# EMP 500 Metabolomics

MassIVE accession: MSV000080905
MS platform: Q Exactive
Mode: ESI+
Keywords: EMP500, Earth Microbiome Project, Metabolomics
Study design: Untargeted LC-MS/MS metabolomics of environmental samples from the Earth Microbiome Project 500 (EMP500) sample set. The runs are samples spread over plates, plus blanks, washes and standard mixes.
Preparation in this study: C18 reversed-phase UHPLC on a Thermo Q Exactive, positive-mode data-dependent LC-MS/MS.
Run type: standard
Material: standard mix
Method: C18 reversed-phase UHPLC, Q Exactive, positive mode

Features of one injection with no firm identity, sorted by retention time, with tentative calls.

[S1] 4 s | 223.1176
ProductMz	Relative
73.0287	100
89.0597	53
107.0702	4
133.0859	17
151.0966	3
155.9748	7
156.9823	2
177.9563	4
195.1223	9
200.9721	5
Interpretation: [M+H]+ of C9H18O6; a weak lead is 2-[2-[2-(2-hydroxyethoxy)ethoxy]ethoxy]ethyl formate, O=COCCOCCOCCOCCO or something close to it. Likely class: Carboxylic acids and derivatives.
Peak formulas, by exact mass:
  195.1223 = C8H19O5+ (loss of CO)
  89.0597 = C4H9O2+ (loss of C5H10O4)
  73.0287 = C3H5O2+ (loss of C6H14O4)
Structure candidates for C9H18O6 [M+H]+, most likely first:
  2-[2-[2-(2-hydroxyethoxy)ethoxy]ethoxy]ethyl formate, O=COCCOCCOCCOCCO, p=0.44
  something else, p=0.56

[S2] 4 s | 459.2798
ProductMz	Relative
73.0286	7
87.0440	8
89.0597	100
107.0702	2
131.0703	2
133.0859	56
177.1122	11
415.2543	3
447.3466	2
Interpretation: Tentatively decaethylene glycol, OCCOCCOCCOCCOCCOCCOCCOCCOCCOCCO (C20H42O11, [M+H]+). Likely class: Organooxygen compounds.
Peak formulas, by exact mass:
  177.1122 = C8H17O4+
  89.0597 = C4H9O2+
  87.0440 = C4H7O2+
  73.0286 = C3H5O2+
Structure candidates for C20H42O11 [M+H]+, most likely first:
  decaethylene glycol, OCCOCCOCCOCCOCCOCCOCCOCCOCCOCCO, p=0.67
  something else, p=0.33

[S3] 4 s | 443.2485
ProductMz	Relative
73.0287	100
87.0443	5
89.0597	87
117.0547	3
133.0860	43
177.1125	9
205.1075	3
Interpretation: C19H39O11+; most likely C19H38O11 as [M+H]+. No structure assigned.
Peak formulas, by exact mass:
  177.1125 = C8H17O4+
  89.0597 = C4H9O2+
  87.0443 = C4H7O2+
  73.0287 = C3H5O2+
Structure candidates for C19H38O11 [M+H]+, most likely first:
  O=COCCOCCOCCOCCOCCOCCOCCOCCOCCO (in silico), p=0.17
  O=C(O)CCOCCOCCOCCOCCOCCOCCOCCOCCO, p=0.05
  something else, p=0.78

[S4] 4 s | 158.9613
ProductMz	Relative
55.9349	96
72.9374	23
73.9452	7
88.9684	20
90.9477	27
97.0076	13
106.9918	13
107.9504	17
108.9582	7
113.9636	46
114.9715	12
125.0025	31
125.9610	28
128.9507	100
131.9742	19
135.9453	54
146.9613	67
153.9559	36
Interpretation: Reads as inorganic or metal-containing ion.

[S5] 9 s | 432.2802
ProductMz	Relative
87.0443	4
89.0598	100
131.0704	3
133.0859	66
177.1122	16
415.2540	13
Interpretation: [M+NH4]+ of C18H38O10, probably Nonaethylene glycol, OCCOCCOCCOCCOCCOCCOCCOCCOCCO. Likely class: Organooxygen compounds.
Peak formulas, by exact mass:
  415.2540 = C18H39O10+ (loss of NH3)
  177.1122 = C8H17O4+ (*CCOCCOCCOCCO)
  89.0598 = C4H9O2+ (*CCOCCO)
  87.0443 = C4H7O2+
Structure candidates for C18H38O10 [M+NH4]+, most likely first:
  Nonaethylene glycol, OCCOCCOCCOCCOCCOCCOCCOCCOCCO, p=0.88
  something else, p=0.12

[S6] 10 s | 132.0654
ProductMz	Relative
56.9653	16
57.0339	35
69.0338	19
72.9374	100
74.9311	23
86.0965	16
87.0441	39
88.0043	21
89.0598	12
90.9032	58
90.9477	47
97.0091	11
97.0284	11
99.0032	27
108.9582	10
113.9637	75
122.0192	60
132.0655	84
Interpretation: Ion formula probably C5H10NO3+. Some main peaks are unassigned, so the spectrum may be mixed.

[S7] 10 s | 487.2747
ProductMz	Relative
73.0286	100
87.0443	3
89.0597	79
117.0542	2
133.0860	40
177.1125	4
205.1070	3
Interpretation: Ion formula probably C21H43O12+.
Peak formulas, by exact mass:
  89.0597 = C4H9O2+
  73.0286 = C3H5O2+
Structure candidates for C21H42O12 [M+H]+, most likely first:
  O=COCCOCCOCCOCCOCCOCCOCCOCCOCCOCCO (in silico), p=0.14
  something else, p=0.86

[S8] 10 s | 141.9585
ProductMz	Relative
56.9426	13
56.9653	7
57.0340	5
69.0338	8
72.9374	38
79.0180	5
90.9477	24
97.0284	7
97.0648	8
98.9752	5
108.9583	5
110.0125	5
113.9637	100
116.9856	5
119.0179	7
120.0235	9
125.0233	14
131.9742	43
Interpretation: Reads as inorganic or metal-containing ion.

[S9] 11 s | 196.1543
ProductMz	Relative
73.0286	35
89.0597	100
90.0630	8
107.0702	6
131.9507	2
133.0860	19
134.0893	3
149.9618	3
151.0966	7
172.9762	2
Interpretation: Tentatively 2-[2-(2-Ethoxyethoxy)ethoxy]ethanol, CCOCCOCCOCCO (C8H18O4, [M+NH4]+). Likely class: Organooxygen compounds.
Peak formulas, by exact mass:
  151.0966 = C6H15O4+ (loss of C2H7N)
  107.0702 = C4H11O3+ (loss of C4H11NO)
  89.0597 = C4H9O2+ (loss of C4H13NO2)
  73.0286 = C3H5O2+ (loss of C5H17NO2)
Structure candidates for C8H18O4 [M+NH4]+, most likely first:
  2-[2-(2-Ethoxyethoxy)ethoxy]ethanol, CCOCCOCCOCCO, p=0.67
  something else, p=0.33

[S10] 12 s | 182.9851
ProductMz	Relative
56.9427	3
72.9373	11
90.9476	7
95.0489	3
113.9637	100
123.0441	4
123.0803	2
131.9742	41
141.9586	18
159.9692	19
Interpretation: Reads as inorganic or metal-containing ion.

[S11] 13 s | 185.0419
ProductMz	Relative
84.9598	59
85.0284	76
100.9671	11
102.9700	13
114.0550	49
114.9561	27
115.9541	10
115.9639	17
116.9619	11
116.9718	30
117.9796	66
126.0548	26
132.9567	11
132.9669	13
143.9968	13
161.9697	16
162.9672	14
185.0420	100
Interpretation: Ion formula probably C6H10NaO5+. A better scan would help confirm this. Some main peaks are unassigned, so the spectrum may be mixed.

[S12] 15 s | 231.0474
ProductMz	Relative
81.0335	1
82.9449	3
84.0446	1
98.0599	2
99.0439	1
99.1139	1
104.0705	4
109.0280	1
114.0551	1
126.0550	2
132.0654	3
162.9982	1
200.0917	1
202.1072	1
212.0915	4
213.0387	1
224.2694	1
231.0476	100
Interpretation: Ion formula probably C7H12NaO7+. A better scan would help confirm this.

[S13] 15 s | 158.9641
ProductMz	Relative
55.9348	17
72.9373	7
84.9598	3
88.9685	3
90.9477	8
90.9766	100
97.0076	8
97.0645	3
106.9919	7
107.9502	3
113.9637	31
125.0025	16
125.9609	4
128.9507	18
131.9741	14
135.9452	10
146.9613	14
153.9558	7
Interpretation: Reads as inorganic or metal-containing ion. A better scan would help confirm this.

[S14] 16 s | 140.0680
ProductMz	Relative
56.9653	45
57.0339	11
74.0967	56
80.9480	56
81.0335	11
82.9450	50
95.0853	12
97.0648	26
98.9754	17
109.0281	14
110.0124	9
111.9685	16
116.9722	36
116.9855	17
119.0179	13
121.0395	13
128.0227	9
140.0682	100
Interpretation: By mass alone: 57.0339 C3H5O+.

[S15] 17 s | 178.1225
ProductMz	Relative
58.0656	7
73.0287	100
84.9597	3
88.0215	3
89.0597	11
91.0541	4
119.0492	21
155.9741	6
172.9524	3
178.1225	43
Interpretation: Ion formula probably C11H16NO+. Some main peaks are unassigned, so the spectrum may be mixed.
